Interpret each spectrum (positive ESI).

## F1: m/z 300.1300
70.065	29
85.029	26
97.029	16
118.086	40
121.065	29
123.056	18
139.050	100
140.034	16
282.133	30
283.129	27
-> The ion is C10H22NO9+. A better scan would help confirm this. It comes off at 20 s.

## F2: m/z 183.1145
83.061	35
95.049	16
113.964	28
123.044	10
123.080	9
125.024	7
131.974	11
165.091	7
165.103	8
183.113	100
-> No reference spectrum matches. No confident formula. Fragments with one fitting formula: 83.061 C4H7N2+. It comes off at 29 s.

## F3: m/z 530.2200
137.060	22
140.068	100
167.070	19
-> Best ion formula, uncertain: C24H36NO12+. A better scan would help confirm this. Much of the strong signal is not assigned to this ion. It comes off at 43 s.

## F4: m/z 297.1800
109.065	10	C7H9O+
111.080	12	C7H11O+
123.055	29	C6H7N2O+
133.065	11	C9H9O+
181.086	12	C10H13O3+
211.076	11
237.091	24
279.138	22
279.170	38	C15H23N2O3+ loss of H2O
297.179	100	C15H25N2O4+ (precursor)
-> Best ion formula, uncertain: C15H25N2O4+. This ion alone may not settle the call. It comes off at 123 s.

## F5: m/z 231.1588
69.070	72	C5H9+
81.070	46	C6H9+
87.044	100	C4H7O2+
93.070	48	C7H9+
97.065	35	C6H9O+
121.101	39	C9H13+
139.112	33	C9H15O+ loss of C3H8O3
172.097	49
197.118	48	C11H17O3+ loss of CH6O
231.159	53	C12H23O4+ (precursor)
-> Best ion formula, uncertain: C12H23O4+. It comes off at 134 s.

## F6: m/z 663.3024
93.070	48	C7H9+
97.028	6	C5H5O2+
121.065	87	C8H9O+
137.060	19	C8H9O2+
139.076	100	C8H11O2+
140.079	7
157.086	11	C8H13O3+
163.075	7	C10H11O2+
181.050	10	C9H9O4+
301.128	11	C14H21O7+
-> Likely formula C34H46O13 ([M+H]+, ion C34H47O13+). It comes off at 151 s.

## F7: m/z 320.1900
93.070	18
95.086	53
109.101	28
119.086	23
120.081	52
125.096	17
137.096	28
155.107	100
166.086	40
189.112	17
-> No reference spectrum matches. Ranked ion formulas (unconfirmed): C15H30NO4S+, score 0.16. Fragments with one fitting formula: 120.081 C8H10N+, 119.086 C9H11+, 109.101 C8H13+, 95.086 C7H11+, 93.070 C7H9+. It comes off at 195 s.

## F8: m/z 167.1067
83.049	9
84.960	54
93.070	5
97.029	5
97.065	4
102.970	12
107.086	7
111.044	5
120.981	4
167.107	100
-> Likely formula C10H14O2 ([M+H]+, ion C10H15O2+). It comes off at 216 s.

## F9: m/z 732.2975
125.096	5	C8H13O+
137.060	18	C8H9O2+
145.029	35	C9H5O2+
177.055	100	C10H9O3+
178.058	9
203.107	4	C13H15O2+
437.194	8	C26H29O6+
-> Tentatively COc1cc(C=CC(=O)OCC(Cc2ccc(O)c(OC)c2)C(COC(=O)C=Cc2ccc(O)c(OC)c2)Cc2ccc(O)c(OC)c2)ccc1O (C40H42O12, [M+NH4]+). Class: Dibenzylbutane lignans. It comes off at 217 s.
Possible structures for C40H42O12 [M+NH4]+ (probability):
- COc1cc(C=CC(=O)OCC(Cc2ccc(O)c(OC)c2)C(COC(=O)C=Cc2ccc(O)c(OC)c2)Cc2ccc(O)c(OC)c2)ccc1O: 0.62
- COc1ccc(C=CC(=O)OCC(Cc2ccc(O)c(OC)c2)C(COC(=O)C=Cc2ccc(O)c(OC)c2)Cc2ccc(O)c(OC)c2)cc1O: 0.07
- none of these: 0.31

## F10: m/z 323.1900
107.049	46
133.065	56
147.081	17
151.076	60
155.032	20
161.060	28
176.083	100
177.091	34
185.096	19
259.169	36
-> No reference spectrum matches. No confident formula. It comes off at 221 s.

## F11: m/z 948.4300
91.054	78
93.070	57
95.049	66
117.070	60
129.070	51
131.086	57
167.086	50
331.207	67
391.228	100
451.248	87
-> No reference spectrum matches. No confident formula. Fragments with one fitting formula: 131.086 C10H11+, 129.070 C10H9+, 117.070 C9H9+, 93.070 C7H9+, 91.054 C7H7+. It comes off at 224 s.

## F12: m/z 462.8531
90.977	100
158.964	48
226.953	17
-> Likely salt cluster ion: C4H8O10Cl2Na6K+. It comes off at 401 s.

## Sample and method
Species: Homo sapiens
MS platform: Q Exactive
Method: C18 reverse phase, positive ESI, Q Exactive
Material: arm skin swab
Time: day 7
Extract: ethanol-water (9:1)
